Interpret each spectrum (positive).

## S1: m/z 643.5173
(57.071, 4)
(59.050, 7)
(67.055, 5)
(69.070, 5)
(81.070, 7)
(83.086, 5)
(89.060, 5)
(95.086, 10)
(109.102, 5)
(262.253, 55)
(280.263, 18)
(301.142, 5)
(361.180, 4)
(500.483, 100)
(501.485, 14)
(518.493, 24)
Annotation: Fragment formulas: 518.493 C34H64NO2+, 500.483 C34H62NO+, 262.253 C18H32N+, 95.086 C7H11+. Tentatively CCCCCCCCCC=CCCC=CC(O)C(COP(=O)(O)CCN)NC(=O)CCCCCCCCCCCCCCC or a related isomer (C36H71N2O5P, [M+H]+). Likely class: Sphingolipids. (p = 0.52). Elutes at 34.4 min.
Structure candidates for C36H71N2O5P [M+H]+, most likely first: 0.38 CCCCCCCCCC=CCCC=CC(O)C(COP(=O)(O)CCN)NC(=O)CCCCCCCCCCCCCCC; 0.62 something else

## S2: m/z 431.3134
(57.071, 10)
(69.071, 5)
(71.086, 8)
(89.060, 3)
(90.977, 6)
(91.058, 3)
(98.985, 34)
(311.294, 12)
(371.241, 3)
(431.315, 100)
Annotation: Tentative composition C25H44NaO4+. Another ion of the same compound would help confirm this. (p = 0.62). Elutes at 34.4 min.

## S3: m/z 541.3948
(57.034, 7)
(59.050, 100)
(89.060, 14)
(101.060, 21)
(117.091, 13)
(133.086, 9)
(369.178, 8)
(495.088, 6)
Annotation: Fragment formulas: 101.060 C5H9O2+, 59.050 C3H7O+. [M+H]+ of C27H56O10; probably PPG (9), CC(O)COC(C)COC(C)COC(C)COC(C)COC(C)COC(C)COC(C)COC(C)CO or a near isomer. Likely class: Organooxygen compounds. (p = 0.76). Elutes at 34.4 min.
Structure candidates for C27H56O10 [M+H]+, most likely first: 0.36 PPG (9), CC(O)COC(C)COC(C)COC(C)COC(C)COC(C)COC(C)COC(C)COC(C)CO; 0.64 something else

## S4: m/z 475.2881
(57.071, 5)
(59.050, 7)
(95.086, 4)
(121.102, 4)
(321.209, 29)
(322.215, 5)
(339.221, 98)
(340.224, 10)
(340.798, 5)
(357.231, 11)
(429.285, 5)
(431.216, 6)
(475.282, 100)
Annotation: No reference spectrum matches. No formula scored well. Fragments with one fitting formula: 59.050 C3H7O+, 57.071 C4H9+. Elutes at 34.4 min.

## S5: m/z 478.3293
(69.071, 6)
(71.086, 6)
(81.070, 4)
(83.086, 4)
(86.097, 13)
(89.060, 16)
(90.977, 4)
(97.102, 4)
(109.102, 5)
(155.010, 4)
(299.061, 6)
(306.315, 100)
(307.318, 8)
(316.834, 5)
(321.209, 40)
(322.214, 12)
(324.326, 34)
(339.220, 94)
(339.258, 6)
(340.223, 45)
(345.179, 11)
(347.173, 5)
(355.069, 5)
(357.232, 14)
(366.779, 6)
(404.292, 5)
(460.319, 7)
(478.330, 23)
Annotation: Tentative composition C24H49NO6P+. The call may need more than this one scan. Elutes at 34.4 min.

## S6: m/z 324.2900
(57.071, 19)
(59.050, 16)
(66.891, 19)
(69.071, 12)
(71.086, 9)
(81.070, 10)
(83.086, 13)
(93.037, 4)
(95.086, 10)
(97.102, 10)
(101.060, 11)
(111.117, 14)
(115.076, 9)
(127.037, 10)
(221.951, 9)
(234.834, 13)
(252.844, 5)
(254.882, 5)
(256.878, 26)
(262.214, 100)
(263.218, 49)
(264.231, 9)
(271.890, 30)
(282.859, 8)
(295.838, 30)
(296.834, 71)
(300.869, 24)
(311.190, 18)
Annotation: Assigned ions: 111.117 C8H15+, 83.086 C6H11+, 59.050 C3H7O+, 57.071 C4H9+. Tentative composition C20H38NO2+. Much of the strong signal is not assigned to this ion. Elutes at 34.4 min.

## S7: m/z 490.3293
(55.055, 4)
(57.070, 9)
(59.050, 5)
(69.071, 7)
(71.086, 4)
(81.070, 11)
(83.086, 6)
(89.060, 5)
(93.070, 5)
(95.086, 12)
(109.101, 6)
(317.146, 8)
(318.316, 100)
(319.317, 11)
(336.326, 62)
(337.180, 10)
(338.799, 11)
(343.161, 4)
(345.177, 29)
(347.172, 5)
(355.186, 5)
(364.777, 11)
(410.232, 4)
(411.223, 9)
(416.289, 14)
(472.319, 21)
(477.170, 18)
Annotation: Peaks explained: 472.319 C25H47NO5P+, 336.326 C22H42NO+, 318.316 C22H40N+, 95.086 C7H11+. Tentative composition C25H49NO6P+. (p = 0.71). Elutes at 34.5 min.

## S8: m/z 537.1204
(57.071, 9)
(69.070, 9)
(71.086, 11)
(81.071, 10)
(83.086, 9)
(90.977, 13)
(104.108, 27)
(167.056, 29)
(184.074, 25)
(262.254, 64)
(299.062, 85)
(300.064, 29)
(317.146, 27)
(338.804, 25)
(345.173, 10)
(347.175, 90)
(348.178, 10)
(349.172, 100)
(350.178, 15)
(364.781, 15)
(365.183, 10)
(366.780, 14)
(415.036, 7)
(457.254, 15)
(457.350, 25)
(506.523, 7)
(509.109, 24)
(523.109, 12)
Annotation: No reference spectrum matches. No formula scored well. Fragments with one fitting formula: 104.108 C5H14NO+, 83.086 C6H11+, 81.071 C6H9+, 71.086 C5H11+, 69.070 C5H9+. Possible markers: 104.108 (choline). Elutes at 34.5 min.

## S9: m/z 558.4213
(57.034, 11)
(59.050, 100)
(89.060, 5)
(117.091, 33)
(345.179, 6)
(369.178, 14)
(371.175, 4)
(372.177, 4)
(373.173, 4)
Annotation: Fragments: 117.091 C6H13O2+, 59.050 C3H7O+. Tentatively PPG (9), CC(O)COC(C)COC(C)COC(C)COC(C)COC(C)COC(C)COC(C)COC(C)CO (C27H56O10, [M+NH4]+). Likely class: Organooxygen compounds. (p = 0.56). Elutes at 34.5 min.
Structure candidates for C27H56O10 [M+NH4]+, most likely first: 0.56 PPG (9), CC(O)COC(C)COC(C)COC(C)COC(C)COC(C)COC(C)COC(C)COC(C)CO; 0.44 something else

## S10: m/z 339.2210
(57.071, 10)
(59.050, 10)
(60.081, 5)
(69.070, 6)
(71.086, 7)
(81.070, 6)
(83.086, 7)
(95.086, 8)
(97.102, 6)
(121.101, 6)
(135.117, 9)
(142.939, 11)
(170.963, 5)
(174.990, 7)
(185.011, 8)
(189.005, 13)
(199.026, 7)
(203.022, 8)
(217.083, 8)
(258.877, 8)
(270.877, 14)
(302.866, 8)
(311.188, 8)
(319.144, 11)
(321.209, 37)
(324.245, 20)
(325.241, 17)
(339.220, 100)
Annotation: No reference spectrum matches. No formula scored well. Fragments with one fitting formula: 135.117 C10H15+, 97.102 C7H13+, 95.086 C7H11+, 83.086 C6H11+, 81.070 C6H9+, 71.086 C5H11+, 69.070 C5H9+, 57.071 C4H9+. Elutes at 34.5 min.

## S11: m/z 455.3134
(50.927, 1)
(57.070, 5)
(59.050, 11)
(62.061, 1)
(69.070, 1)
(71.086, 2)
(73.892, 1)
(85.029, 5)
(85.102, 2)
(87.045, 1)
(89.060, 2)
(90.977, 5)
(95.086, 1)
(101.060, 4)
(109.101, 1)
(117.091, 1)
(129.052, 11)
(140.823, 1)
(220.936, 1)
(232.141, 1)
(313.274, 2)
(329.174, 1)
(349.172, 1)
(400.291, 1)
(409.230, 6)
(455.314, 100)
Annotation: Tentative composition C27H44NaO4+. Another ion of the same compound would help confirm this. (p = 0.70). Elutes at 34.5 min.

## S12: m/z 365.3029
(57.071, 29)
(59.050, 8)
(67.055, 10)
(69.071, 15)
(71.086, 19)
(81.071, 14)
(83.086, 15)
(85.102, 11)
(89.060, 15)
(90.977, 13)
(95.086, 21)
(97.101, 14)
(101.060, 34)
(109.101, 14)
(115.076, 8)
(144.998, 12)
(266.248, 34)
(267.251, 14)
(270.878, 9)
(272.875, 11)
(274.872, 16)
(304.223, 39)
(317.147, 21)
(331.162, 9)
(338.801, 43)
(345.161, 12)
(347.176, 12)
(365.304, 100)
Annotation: Main product ions: 101.060 C5H9O2+, 95.086 C7H11+, 71.086 C5H11+, 57.071 C4H9+. Tentative composition C21H42NaO3+. Elutes at 34.5 min.

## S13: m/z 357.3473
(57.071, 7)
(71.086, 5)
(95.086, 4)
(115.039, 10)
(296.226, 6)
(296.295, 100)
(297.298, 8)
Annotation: Assigned ions: 296.295 C19H38NO+, 95.086 C7H11+, 71.086 C5H11+. Tentative composition C21H45N2O2+. (p = 0.65). Elutes at 34.5 min.
Structure candidates for C21H44N2O2 [M+H]+, most likely first: 0.25 3-(hexadecanoylamino)-N,N-dimethylpropan-1-amine oxide, CCCCCCCCCCCCCCCC(=O)NCCC[N+](C)(C)[O-]; 0.75 something else

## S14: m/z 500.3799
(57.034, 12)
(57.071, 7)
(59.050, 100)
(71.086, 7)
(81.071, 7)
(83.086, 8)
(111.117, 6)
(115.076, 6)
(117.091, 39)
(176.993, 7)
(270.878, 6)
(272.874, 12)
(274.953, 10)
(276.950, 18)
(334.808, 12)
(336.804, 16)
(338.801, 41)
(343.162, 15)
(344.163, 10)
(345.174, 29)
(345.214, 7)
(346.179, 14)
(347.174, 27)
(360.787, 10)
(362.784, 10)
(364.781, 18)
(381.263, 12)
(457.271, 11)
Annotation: Tentative composition C24H54NO9+. This scan alone may not settle the call. Much of the strong signal is not assigned to this ion. Elutes at 34.5 min.

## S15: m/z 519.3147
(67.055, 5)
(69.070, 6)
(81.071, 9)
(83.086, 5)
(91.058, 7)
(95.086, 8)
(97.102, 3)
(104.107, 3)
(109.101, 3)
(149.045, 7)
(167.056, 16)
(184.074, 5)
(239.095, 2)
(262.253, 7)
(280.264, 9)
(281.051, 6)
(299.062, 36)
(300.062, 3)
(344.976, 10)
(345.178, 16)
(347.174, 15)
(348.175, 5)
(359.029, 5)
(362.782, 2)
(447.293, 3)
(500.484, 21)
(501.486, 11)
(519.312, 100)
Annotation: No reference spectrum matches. No formula scored well. Fragments with one fitting formula: 109.101 C8H13+, 104.107 C5H14NO+, 97.102 C7H13+, 95.086 C7H11+, 83.086 C6H11+, 81.071 C6H9+, 69.070 C5H9+, 67.055 C5H7+. Elutes at 34.5 min.

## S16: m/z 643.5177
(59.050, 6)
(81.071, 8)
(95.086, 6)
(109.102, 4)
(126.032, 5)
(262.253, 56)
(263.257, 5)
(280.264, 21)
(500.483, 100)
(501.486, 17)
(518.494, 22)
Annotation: Peaks explained: 518.494 C34H64NO2+, 500.483 C34H62NO+, 280.264 C18H34NO+, 262.253 C18H32N+. Tentatively CCCCCCCCCC=CCCC=CC(O)C(COP(=O)(O)CCN)NC(=O)CCCCCCCCCCCCCCC or a related isomer (C36H71N2O5P, [M+H]+). Likely class: Sphingolipids. (p = 0.52). Elutes at 34.5 min.
Structure candidates for C36H71N2O5P [M+H]+, most likely first: 0.38 CCCCCCCCCC=CCCC=CC(O)C(COP(=O)(O)CCN)NC(=O)CCCCCCCCCCCCCCC; 0.62 something else

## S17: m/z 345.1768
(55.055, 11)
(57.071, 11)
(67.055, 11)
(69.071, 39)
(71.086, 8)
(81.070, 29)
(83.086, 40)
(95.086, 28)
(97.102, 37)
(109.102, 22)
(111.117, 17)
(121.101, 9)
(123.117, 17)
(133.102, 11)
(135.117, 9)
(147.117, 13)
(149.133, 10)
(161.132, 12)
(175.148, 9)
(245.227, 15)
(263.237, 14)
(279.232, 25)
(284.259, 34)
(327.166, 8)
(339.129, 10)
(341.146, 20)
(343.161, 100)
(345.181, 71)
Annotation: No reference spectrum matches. Ranked ion formulas (unconfirmed): C23H22FN2+ 0.76; C13H29O10+ 0.24. Top candidate: [M+H]+ of C23H21FN2. Under C23H22FN2+: peaks explained: 97.102 C7H13+, 83.086 C6H11+, 69.071 C5H9+. Elutes at 34.5 min.

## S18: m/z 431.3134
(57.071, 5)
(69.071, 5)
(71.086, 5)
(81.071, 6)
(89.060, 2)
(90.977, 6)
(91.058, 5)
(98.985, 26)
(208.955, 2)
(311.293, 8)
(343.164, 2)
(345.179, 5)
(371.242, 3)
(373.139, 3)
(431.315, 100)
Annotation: Tentatively the lipid MG 22:3 (C25H44O4, [M+Na]+). Another ion of the same compound would help confirm this. (p = 0.63). Elutes at 34.5 min.

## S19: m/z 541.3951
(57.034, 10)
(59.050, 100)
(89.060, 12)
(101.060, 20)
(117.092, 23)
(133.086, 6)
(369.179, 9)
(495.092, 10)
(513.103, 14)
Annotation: Fragments: 117.092 C6H13O2+, 101.060 C5H9O2+, 89.060 C4H9O2+, 59.050 C3H7O+. Tentatively PPG (9), CC(O)COC(C)COC(C)COC(C)COC(C)COC(C)COC(C)COC(C)COC(C)CO (C27H56O10, [M+H]+). Likely class: Organooxygen compounds. (p = 0.61). Elutes at 34.5 min.
Structure candidates for C27H56O10 [M+H]+, most likely first: 0.61 PPG (9), CC(O)COC(C)COC(C)COC(C)COC(C)COC(C)COC(C)COC(C)COC(C)CO; 0.39 something else

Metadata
Source: Bathymodiolus puteoserpentis
Acquired on: Q Exactive
Preparation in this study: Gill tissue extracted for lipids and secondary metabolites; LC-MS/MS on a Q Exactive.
Material: gill tissue
Title: Bathymodiolus comp
